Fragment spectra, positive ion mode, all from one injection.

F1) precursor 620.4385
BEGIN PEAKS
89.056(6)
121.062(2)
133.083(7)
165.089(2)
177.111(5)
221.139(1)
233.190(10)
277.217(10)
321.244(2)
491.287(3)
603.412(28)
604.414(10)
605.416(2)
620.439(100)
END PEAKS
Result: [M+NH4]+ of C32H58O10; best candidate, uncertain: Igepal CA, CC(C)(C)CC(C)(C)c1ccc(OCCOCCOCCOCCOCCOCCOCCOCCOCCO)cc1. Likely class: Benzene and substituted derivatives. (p = 0.60). RT = 11.9 min.
Ranked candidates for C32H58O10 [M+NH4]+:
  Igepal CA, CC(C)(C)CC(C)(C)c1ccc(OCCOCCOCCOCCOCCOCCOCCOCCOCCO)cc1, p=0.60
  CCCCCCCCc1ccc(OCCOCCOCCOCCOCCOCCOCCOCCOCCO)cc1, p=0.13
  something else, p=0.27
Assigned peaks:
  165.089 C10H13O2+
  221.139 C10H21O5+
  277.217 C18H29O2+
  491.287 C24H43O10+ (C8H19N lost)
  603.412 C32H59O10+ (NH3 lost)
  620.439 C32H62NO10+ precursor

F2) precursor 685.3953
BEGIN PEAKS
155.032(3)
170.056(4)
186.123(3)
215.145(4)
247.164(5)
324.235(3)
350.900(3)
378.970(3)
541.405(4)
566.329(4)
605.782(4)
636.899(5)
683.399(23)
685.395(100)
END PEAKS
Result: Ion formula probably C37H58NaO10+. A better scan would help confirm this. RT = 11.9 min

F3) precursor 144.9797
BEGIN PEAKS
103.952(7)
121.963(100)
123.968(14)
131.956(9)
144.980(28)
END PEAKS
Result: Reads as inorganic or metal-containing ion. A better scan would help confirm this. (p = 0.71). RT = 11.9 min

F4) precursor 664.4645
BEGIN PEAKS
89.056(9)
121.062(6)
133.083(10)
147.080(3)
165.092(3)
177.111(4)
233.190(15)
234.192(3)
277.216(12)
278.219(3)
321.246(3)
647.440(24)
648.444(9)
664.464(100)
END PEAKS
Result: [M+NH4]+ of C34H62O11; best candidate, uncertain: Oxtoxynol-10, CC(C)(C)CC(C)(C)c1ccc(OCCOCCOCCOCCOCCOCCOCCOCCOCCOCCO)cc1. Likely class: Benzene and substituted derivatives. (p = 0.59). RT = 11.9 min.
Ranked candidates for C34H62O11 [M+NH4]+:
  Oxtoxynol-10, CC(C)(C)CC(C)(C)c1ccc(OCCOCCOCCOCCOCCOCCOCCOCCOCCOCCO)cc1, p=0.59
  CCCCCCCCc1ccc(OCCOCCOCCOCCOCCOCCOCCOCCOCCOCCO)cc1, p=0.10
  CCCCCC(C)(C)c1ccc(OCCOCCOCCOCCOCCOCCOCCOCCOCCOCCO)cc1, p=0.04
  something else, p=0.27
Assigned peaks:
  147.080 C10H11O+
  165.092 C10H13O2+
  277.216 C18H29O2+
  647.440 C34H63O11+ (NH3 lost)
  664.464 C34H66NO11+ precursor

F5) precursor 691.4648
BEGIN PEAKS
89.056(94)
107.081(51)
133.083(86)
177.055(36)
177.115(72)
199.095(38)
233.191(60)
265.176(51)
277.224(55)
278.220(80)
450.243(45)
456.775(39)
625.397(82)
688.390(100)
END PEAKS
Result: Ion formula probably C36H67O12+. A better scan would help confirm this. Much of the strong signal is not assigned to this ion. RT = 11.9 min

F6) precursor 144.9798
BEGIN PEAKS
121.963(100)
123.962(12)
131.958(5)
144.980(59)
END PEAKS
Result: Reads as inorganic or metal-containing ion. A better scan would help confirm this. (p = 0.74). RT = 11.9 min

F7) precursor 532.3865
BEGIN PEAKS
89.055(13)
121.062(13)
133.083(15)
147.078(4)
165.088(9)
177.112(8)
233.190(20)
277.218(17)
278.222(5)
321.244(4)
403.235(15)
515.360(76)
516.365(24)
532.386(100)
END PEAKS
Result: [M+NH4]+ of C28H50O8, probably CC(C)(C)CC(C)(C)c1ccc(OCCOCCOCCOCCOCCOCCOCCO)cc1. RT = 12.0 min

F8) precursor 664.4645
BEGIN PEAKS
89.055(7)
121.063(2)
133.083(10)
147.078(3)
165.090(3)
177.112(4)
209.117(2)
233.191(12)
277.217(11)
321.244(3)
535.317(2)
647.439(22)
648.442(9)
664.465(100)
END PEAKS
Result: [M+NH4]+ of C34H62O11; best candidate, uncertain: Oxtoxynol-10, CC(C)(C)CC(C)(C)c1ccc(OCCOCCOCCOCCOCCOCCOCCOCCOCCOCCO)cc1. Likely class: Benzene and substituted derivatives. (p = 0.60). RT = 12.0 min.
Ranked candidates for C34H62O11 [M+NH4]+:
  Oxtoxynol-10, CC(C)(C)CC(C)(C)c1ccc(OCCOCCOCCOCCOCCOCCOCCOCCOCCOCCO)cc1, p=0.60
  CCCCCCCCc1ccc(OCCOCCOCCOCCOCCOCCOCCOCCOCCOCCO)cc1, p=0.10
  CCCCCC(C)(C)c1ccc(OCCOCCOCCOCCOCCOCCOCCOCCOCCOCCO)cc1, p=0.04
  something else, p=0.26
Assigned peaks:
  165.090 C10H13O2+
  209.117 C12H17O3+
  277.217 C18H29O2+
  647.439 C34H63O11+ (NH3 lost)
  664.465 C34H66NO11+ precursor

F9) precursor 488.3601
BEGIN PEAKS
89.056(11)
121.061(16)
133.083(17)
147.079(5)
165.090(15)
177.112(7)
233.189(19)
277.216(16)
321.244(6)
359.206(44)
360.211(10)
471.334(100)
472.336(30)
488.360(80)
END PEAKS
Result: [M+NH4]+ of C26H46O7, probably CC(C)(C)CC(C)(C)c1ccc(OCCOCCOCCOCCOCCOCCO)cc1. Likely class: Benzene and substituted derivatives. (p = 0.76). RT = 12.0 min.
Ranked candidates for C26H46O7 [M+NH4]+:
  CC(C)(C)CC(C)(C)c1ccc(OCCOCCOCCOCCOCCOCCO)cc1, p=0.76
  something else, p=0.24
Assigned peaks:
  147.079 C10H11O+
  165.090 C10H13O2+
  359.206 C18H31O7+ (C8H19N lost)
  471.334 C26H47O7+ (NH3 lost)
  488.360 C26H50NO7+ precursor

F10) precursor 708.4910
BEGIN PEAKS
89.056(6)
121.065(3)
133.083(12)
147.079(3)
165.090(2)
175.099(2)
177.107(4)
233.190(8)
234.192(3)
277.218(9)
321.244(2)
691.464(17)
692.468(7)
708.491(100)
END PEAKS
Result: [M+NH4]+ of C36H66O12; best candidate, uncertain: Octoxynol-11, CC(C)(C)CC(C)(C)c1ccc(OCCOCCOCCOCCOCCOCCOCCOCCOCCOCCOCCO)cc1. (p = 0.50). RT = 12.0 min.
Ranked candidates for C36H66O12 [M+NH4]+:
  Octoxynol-11, CC(C)(C)CC(C)(C)c1ccc(OCCOCCOCCOCCOCCOCCOCCOCCOCCOCCOCCO)cc1, p=0.50
  CCCCCCCCc1ccc(OCCOCCOCCOCCOCCOCCOCCOCCOCCOCCOCCO)cc1, p=0.11
  something else, p=0.39
Assigned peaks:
  147.079 C10H11O+
  165.090 C10H13O2+
  277.218 C18H29O2+
  691.464 C36H67O12+ (NH3 lost)
  708.491 C36H70NO12+ precursor

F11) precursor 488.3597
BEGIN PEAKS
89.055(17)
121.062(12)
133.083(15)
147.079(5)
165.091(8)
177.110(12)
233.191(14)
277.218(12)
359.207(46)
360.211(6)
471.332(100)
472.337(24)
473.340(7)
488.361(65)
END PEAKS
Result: [M+NH4]+ of C26H46O7, probably CC(C)(C)CC(C)(C)c1ccc(OCCOCCOCCOCCOCCOCCO)cc1. Likely class: Benzene and substituted derivatives. (p = 0.75). RT = 12.0 min.
Ranked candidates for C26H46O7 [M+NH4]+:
  CC(C)(C)CC(C)(C)c1ccc(OCCOCCOCCOCCOCCOCCO)cc1, p=0.75
  something else, p=0.25
Assigned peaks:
  147.079 C10H11O+
  165.091 C10H13O2+
  359.207 C18H31O7+ (C8H19N lost)
  471.332 C26H47O7+ (NH3 lost)
  488.361 C26H50NO7+ precursor

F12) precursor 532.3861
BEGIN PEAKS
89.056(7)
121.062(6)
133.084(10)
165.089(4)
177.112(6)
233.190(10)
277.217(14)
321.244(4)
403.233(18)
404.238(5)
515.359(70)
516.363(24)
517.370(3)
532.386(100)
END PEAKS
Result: [M+NH4]+ of C28H50O8, probably CC(C)(C)CC(C)(C)c1ccc(OCCOCCOCCOCCOCCOCCOCCO)cc1. Likely class: Benzene and substituted derivatives. (p = 0.76). RT = 12.0 min.
Ranked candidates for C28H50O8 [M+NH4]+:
  CC(C)(C)CC(C)(C)c1ccc(OCCOCCOCCOCCOCCOCCOCCO)cc1, p=0.76
  CCCCCC(C)(C)c1ccc(OCCOCCOCCOCCOCCOCCOCCO)cc1, p=0.04
  something else, p=0.20
Assigned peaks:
  277.217 C18H29O2+
  403.233 C20H35O8+ (C8H19N lost)
  515.359 C28H51O8+ (NH3 lost)
  532.386 C28H54NO8+ precursor

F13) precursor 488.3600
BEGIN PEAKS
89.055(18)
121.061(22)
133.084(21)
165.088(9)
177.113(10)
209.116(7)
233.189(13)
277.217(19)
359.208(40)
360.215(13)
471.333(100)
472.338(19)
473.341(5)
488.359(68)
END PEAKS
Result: Ion formula probably C26H50NO7+. (p = 0.51). RT = 12.0 min.
Assigned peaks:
  209.116 C12H17O3+
  359.208 C18H31O7+ (C8H19N lost)
  471.333 C26H47O7+ (NH3 lost)
  488.359 C26H50NO7+ precursor

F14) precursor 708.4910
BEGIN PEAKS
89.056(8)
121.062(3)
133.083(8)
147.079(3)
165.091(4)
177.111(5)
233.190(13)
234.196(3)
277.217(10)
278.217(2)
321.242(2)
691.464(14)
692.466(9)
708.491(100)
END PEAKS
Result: [M+NH4]+ of C36H66O12; best candidate, uncertain: Octoxynol-11, CC(C)(C)CC(C)(C)c1ccc(OCCOCCOCCOCCOCCOCCOCCOCCOCCOCCOCCO)cc1. (p = 0.50). RT = 12.0 min.
Ranked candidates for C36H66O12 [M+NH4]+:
  Octoxynol-11, CC(C)(C)CC(C)(C)c1ccc(OCCOCCOCCOCCOCCOCCOCCOCCOCCOCCOCCO)cc1, p=0.50
  CCCCCCCCc1ccc(OCCOCCOCCOCCOCCOCCOCCOCCOCCOCCOCCO)cc1, p=0.11
  something else, p=0.39
Assigned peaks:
  147.079 C10H11O+
  165.091 C10H13O2+
  277.217 C18H29O2+
  321.242 C20H33O3+
  691.464 C36H67O12+ (NH3 lost)
  708.491 C36H70NO12+ precursor

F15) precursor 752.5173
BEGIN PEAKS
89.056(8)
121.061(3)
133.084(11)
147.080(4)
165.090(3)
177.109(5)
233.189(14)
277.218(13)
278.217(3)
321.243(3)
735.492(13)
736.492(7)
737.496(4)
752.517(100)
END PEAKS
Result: Tentatively CC(C)(C)CC(C)(C)c1ccc(OCCOCCOCCOCCOCCOCCOCCOCCOCCOCCOCCOCCO)cc1 or a related isomer (C38H70O13, [M+NH4]+). (p = 0.52). RT = 12.0 min.
Ranked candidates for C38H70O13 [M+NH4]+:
  CC(C)(C)CC(C)(C)c1ccc(OCCOCCOCCOCCOCCOCCOCCOCCOCCOCCOCCOCCO)cc1, p=0.47
  CCCCCCCCc1ccc(OCCOCCOCCOCCOCCOCCOCCOCCOCCOCCOCCOCCO)cc1, p=0.12
  something else, p=0.41
Assigned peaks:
  147.080 C10H11O+
  165.090 C10H13O2+
  277.218 C18H29O2+
  321.243 C20H33O3+
  735.492 C38H71O13+ (NH3 lost)
  752.517 C38H74NO13+ precursor

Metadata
Source: Citrus sinensis
Acquired on: maXis 4G
Extract: ethanol (100%)
Material: leaf
Data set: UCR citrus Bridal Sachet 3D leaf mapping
Tags: citrus, orange, HLB, greening, leaf
